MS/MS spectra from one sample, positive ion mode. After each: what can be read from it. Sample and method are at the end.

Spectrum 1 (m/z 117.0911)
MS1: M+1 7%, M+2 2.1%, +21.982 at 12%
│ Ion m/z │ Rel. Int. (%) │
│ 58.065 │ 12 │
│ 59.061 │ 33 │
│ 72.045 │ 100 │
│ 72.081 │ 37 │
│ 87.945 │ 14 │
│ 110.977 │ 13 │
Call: Ion C6H13O2+, likely [M+H]+ of C6H12O2; structure open. Much of the strong signal is not assigned to this ion. It comes off at 19.9 min. Energy setting: 35.

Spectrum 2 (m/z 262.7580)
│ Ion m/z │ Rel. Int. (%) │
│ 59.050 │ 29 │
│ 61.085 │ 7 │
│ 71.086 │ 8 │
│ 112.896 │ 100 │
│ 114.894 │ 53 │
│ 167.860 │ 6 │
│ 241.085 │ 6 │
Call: Fragments with one fitting formula: 59.050 C3H7O+. The spectrum may be mixed. It comes off at 19.9 min. Energy setting: 35.

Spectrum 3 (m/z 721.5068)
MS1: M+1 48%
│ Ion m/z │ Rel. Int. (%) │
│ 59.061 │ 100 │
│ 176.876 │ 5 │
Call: Ion formula probably C44H70N2O4P+. Another ion of the same compound would help confirm this. (p = 0.69). It comes off at 19.9 min. Energy setting: 35.
Peak formulas, by exact mass: 59.061 C2H7N2+

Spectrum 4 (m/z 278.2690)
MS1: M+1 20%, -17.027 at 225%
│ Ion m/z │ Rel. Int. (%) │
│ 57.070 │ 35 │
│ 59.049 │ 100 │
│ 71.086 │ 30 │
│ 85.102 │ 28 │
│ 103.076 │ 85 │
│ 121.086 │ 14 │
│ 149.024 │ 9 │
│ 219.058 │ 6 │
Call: Tentatively 1-[2-(2-methoxyethoxy)ethoxy]decane, CCCCCCCCCCOCCOCCOC or a related isomer (C15H32O3, [M+NH4]+). Likely class: Organooxygen compounds. (p = 0.52). It comes off at 20.0 min. Energy setting: 35.
Peak formulas, by exact mass: 121.086 C5H13O3+; 103.076 C5H11O2+; 85.102 C6H13+; 71.086 C5H11+; 59.049 C3H7O+; 57.070 C4H9+
Candidates for C15H32O3 [M+NH4]+, with the chance of each: 1-[2-(2-methoxyethoxy)ethoxy]decane, CCCCCCCCCCOCCOCCOC, p=0.52; 2-(1-decoxypropan-2-yloxy)ethanol, CCCCCCCCCCOCC(C)OCCO, p=0.04; something else, p=0.44

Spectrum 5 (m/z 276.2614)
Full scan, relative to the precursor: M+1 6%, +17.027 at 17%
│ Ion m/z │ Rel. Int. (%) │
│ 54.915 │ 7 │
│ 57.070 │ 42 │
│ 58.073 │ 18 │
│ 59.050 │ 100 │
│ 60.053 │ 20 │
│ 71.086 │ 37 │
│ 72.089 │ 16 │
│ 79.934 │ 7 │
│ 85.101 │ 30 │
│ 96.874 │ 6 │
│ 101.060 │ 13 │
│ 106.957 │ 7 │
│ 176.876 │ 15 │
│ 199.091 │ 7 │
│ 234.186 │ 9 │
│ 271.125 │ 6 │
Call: Ion C16H35O3+, likely [M+H]+ of C16H34O3; structure open. The selected precursor is its M+1 isotope peak. (p = 0.92). It comes off at 20.0 min. Energy setting: 35.

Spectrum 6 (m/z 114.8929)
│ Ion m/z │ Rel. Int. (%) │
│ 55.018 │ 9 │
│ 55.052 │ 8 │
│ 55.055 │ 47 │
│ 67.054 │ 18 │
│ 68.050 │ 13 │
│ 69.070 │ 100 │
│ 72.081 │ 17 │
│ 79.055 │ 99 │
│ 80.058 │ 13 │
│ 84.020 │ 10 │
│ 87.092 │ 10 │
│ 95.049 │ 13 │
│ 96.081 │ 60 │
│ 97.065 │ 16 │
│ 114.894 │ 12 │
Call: Unknown. The spectrum may be mixed. It comes off at 20.0 min. Energy setting: 35.

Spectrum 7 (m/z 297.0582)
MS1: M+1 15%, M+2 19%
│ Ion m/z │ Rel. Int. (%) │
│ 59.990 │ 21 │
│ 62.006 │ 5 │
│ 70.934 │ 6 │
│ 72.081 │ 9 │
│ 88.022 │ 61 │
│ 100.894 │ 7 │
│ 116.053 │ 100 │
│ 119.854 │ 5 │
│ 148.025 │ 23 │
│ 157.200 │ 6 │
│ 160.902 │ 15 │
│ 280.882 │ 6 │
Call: Ion formula probably C9H17N2O5S2+. (p = 0.87). It comes off at 20.0 min. Energy setting: 35.
Peak formulas, by exact mass: 116.053 C5H10NS+; 88.022 C3H6NS+; 72.081 C4H10N+; 62.006 CH4NS+; 59.990 CH2NS+

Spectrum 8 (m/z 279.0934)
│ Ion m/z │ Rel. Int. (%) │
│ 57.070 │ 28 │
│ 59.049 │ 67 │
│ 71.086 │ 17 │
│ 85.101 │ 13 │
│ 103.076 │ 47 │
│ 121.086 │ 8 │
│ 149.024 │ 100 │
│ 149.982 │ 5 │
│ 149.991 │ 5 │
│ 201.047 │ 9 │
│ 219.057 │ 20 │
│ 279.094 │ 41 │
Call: Ion formula probably C18H16OP+. Much of the strong signal is not assigned to this ion. The spectrum may be mixed. It comes off at 20.0 min. Energy setting: 35.

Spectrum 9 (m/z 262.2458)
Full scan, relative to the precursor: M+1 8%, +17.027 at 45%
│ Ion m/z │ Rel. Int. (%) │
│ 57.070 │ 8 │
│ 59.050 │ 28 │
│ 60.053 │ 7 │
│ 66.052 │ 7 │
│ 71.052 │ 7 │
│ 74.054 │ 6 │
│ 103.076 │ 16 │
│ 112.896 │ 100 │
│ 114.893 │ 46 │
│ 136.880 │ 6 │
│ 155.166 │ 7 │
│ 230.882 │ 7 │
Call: Ion formula C15H33O3+; adduct and structure open. The selected precursor is its M+1 isotope peak. It comes off at 20.0 min. Energy setting: 35.

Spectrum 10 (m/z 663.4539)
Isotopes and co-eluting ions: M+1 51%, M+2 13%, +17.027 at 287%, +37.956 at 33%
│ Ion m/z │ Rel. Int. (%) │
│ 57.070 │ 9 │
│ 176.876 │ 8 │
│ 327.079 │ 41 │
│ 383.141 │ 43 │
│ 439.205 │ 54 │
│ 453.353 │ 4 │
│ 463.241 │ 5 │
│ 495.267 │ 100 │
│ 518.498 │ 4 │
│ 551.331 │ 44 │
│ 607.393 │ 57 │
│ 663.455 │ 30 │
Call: Likely Tris(2,4-di-tert-butylphenyl)phosphate, CC(C)(C)c1ccc(OP(=O)(Oc2ccc(C(C)(C)C)cc2C(C)(C)C)Oc2ccc(C(C)(C)C)cc2C(C)(C)C)c(C(C)(C)C)c1 (C42H63O4P, [M+H]+). (p = 0.75). It comes off at 20.0 min. Energy setting: 35.
Peak formulas, by exact mass: 663.455 C42H64O4P+ precursor; 607.393 C38H56O4P+ loss of C4H8; 551.331 C34H48O4P+; 495.267 C30H40O4P+; 463.241 C29H36O3P+; 453.353 C34H45+; 439.205 C26H32O4P+; 383.141 C22H24O4P+; 327.079 C18H16O4P+; 57.070 C4H9+ (*C(C)(C)C)
Candidates for C42H63O4P [M+H]+, with the chance of each: Tris(2,4-di-tert-butylphenyl)phosphate, CC(C)(C)c1ccc(OP(=O)(Oc2ccc(C(C)(C)C)cc2C(C)(C)C)Oc2ccc(C(C)(C)C)cc2C(C)(C)C)c(C(C)(C)C)c1, p=0.75; tris(3,5-ditert-butylphenyl) phosphate, CC(C)(C)c1cc(OP(=O)(Oc2cc(C(C)(C)C)cc(C(C)(C)C)c2)Oc2cc(C(C)(C)C)cc(C(C)(C)C)c2)cc(C(C)(C)C)c1, p=0.04; something else, p=0.21

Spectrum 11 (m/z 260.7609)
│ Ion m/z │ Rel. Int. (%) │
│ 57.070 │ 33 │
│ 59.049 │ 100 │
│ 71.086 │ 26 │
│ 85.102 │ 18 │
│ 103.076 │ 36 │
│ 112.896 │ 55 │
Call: Fragments with one fitting formula: 59.049 C3H7O+, 57.070 C4H9+. The spectrum may be mixed. It comes off at 20.0 min. Energy setting: 35.

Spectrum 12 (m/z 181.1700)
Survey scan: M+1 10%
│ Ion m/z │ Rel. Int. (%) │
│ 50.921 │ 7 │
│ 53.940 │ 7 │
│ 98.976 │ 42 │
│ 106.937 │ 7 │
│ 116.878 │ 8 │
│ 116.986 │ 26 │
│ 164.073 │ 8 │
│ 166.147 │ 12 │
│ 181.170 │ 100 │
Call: Ion formula C11H21N2+; adduct and structure open. Another ion of the same compound would help confirm this. It comes off at 20.0 min. Energy setting: 35.

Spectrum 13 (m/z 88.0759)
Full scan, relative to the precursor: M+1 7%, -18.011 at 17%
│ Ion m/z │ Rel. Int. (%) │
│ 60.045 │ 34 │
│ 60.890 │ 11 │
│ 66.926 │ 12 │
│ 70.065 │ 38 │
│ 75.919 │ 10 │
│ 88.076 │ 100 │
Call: Ion C4H10NO+, likely [M+H]+ of C4H9NO; structure open. (p = 0.81). It comes off at 20.0 min. Energy setting: 35.
Peak formulas, by exact mass: 88.076 C4H10NO+ precursor; 70.065 C4H8N+ loss of H2O; 60.045 C2H6NO+ loss of C2H4
Candidates for C4H9NO [M+H]+, with the chance of each: N-ethylacetamide, CCNC(C)=O, p=0.35; 3-methylazetidin-2-ol, CC1CNC1O, p=0.08; 1-methylazetidin-2-ol, CN1CCC1O, p=0.08; something else, p=0.49

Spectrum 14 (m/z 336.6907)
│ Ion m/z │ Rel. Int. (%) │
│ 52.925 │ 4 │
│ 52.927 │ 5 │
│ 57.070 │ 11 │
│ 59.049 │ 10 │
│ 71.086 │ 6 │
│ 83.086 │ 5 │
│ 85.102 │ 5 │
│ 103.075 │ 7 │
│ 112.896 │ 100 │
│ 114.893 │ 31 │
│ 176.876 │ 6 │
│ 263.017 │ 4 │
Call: Reads as inorganic or metal-containing ion. (p = 0.80). It comes off at 20.0 min. Energy setting: 35.

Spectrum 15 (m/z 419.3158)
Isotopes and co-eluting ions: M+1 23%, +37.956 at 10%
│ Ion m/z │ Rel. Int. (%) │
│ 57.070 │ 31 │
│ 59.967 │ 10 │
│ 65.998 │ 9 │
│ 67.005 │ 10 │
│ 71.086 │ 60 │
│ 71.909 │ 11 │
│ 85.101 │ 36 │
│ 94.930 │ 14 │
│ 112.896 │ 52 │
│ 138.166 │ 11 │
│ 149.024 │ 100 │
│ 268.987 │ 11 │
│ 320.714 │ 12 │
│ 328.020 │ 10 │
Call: Tentatively Diisononyl phthalate, CC(C)CCCCCCOC(=O)c1ccccc1C(=O)OCCCCCCC(C)C or a related isomer (C26H42O4, [M+H]+). Likely class: Benzene and substituted derivatives. This scan alone may not settle the call. (p = 0.54). It comes off at 20.0 min. Energy setting: 35.
Peak formulas, by exact mass: 149.024 C8H5O3+; 85.101 C6H13+; 71.086 C5H11+; 57.070 C4H9+
Candidates for C26H42O4 [M+H]+, with the chance of each: Diisononyl phthalate, CC(C)CCCCCCOC(=O)c1ccccc1C(=O)OCCCCCCC(C)C, p=0.54; Bis(3,5,5-trimethylhexyl) phthalate, CC(CCOC(=O)c1ccccc1C(=O)OCCC(C)CC(C)(C)C)CC(C)(C)C, p=0.05; bis(2,4-dimethylheptyl) benzene-1,2-dicarboxylate, CCCC(C)CC(C)COC(=O)c1ccccc1C(=O)OCC(C)CC(C)CCC, p=0.03; something else, p=0.38

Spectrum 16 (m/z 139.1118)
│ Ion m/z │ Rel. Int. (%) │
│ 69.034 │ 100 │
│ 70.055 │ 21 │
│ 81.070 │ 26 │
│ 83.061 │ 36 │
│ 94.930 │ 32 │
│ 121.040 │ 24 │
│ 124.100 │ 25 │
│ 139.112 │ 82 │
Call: Ion C9H15O+, likely [M+H]+ of C9H14O; structure open. The spectrum may be mixed. It comes off at 20.0 min. Energy setting: 35.

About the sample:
Source: Vibrio cholerae
Instrument: Thermo Fusion Orbitrap
This injection: strain: N16961 background; genotype: wild type; method: hilic pos; material: bacterial cells; sample source: Bacterial origin
Title: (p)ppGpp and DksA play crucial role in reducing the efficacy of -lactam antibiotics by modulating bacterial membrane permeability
